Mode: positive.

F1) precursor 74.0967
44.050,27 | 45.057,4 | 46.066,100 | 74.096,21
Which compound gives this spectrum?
Composition C4H12N+; not identified further. Possibly formed in the source.
Assigned peaks: 74.096 = precursor | 46.066 = C2H8N+ | 44.050 = C2H6N+

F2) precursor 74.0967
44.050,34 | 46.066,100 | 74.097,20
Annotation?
Composition C4H12N+; not identified further. Possibly formed in the source.
Assigned peaks: 74.097 = precursor | 46.066 = C2H8N+ | 44.050 = C2H6N+

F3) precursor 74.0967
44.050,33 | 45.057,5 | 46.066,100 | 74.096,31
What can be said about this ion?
Composition C4H12N+; not identified further. Possibly formed in the source.
Assigned peaks: 74.096 = precursor | 46.066 = C2H8N+ | 44.050 = C2H6N+

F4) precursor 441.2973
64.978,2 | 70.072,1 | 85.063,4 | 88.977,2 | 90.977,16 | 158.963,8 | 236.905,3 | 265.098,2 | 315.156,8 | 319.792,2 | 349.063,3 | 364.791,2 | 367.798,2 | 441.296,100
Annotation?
Tentative composition C26H42NaO4+. This spectrum alone may not be enough to confirm it.

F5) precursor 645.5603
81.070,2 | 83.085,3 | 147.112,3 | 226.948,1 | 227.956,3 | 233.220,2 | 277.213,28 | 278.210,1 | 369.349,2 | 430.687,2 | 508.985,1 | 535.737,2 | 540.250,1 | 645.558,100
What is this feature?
Probably CE 18:4, C45H72O2, as [M+H]+.
Assigned peaks: 645.558 = precursor | 369.349 = C27H45+ | 277.213 = C18H29O2+ | 83.085 = C6H11+ | 81.070 = C6H9+

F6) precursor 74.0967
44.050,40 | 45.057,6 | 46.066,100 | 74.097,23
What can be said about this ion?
Composition C4H12N+; not identified further. Possibly formed in the source.
Assigned peaks: 74.097 = precursor | 46.066 = C2H8N+ | 44.050 = C2H6N+

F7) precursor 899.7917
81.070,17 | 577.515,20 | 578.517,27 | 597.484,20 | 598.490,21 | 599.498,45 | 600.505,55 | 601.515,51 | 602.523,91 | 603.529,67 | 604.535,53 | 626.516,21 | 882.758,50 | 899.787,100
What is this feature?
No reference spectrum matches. No formula scored well. Small ions: 81.070 C6H9+.

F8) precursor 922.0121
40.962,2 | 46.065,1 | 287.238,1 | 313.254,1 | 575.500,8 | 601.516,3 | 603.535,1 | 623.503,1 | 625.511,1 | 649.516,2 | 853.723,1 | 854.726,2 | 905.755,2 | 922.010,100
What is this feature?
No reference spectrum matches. No formula scored well. Small ions: 46.065 C2H8N+.

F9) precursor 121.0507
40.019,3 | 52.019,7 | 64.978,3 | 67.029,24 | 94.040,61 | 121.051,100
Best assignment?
Likely Purine, c1ncc2nc[nH]c2n1 (C5H4N4, [M+H]+).
Structure candidates for C5H4N4 [M+H]+, most likely first: Purine, c1ncc2nc[nH]c2n1: 0.85 | other: 0.15
Assigned peaks: 121.051 = precursor | 94.040 = C4H4N3+ | 67.029 = C3H3N2+ | 52.019 = C3H2N+ | 40.019 = C2H2N+

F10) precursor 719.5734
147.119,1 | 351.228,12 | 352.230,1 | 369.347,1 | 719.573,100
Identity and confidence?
Probably CE 22:6, C49H76O2, as [M+Na]+.

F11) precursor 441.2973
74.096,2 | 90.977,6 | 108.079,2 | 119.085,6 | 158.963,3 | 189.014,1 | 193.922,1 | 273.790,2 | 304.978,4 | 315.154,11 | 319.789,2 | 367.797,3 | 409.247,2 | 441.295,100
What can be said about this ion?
Tentative composition C26H42NaO4+.

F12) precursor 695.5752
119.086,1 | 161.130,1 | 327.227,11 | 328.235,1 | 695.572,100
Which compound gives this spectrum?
A weak lead: CE 20:4, C47H76O2, [M+Na]+.
Assigned peaks: 695.572 = precursor | 327.227 = C20H32NaO2+ | 119.086 = C9H11+

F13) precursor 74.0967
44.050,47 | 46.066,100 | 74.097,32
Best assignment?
Composition C4H12N+; not identified further. Possibly formed in the source.
Assigned peaks: 74.097 = precursor | 46.066 = C2H8N+ | 44.050 = C2H6N+

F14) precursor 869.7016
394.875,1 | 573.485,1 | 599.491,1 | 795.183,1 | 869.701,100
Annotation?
Composition C53H98KO6+; not identified further. This ion alone may not settle the call.

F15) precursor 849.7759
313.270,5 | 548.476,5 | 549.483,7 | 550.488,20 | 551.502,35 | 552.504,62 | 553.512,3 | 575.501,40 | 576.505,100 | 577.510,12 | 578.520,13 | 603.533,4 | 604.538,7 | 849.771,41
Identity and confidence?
Tentative composition C53H102NO6+.

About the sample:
Organism: Homo sapiens
Mass spectrometer: 6545 Q-TOF LC/MS
Data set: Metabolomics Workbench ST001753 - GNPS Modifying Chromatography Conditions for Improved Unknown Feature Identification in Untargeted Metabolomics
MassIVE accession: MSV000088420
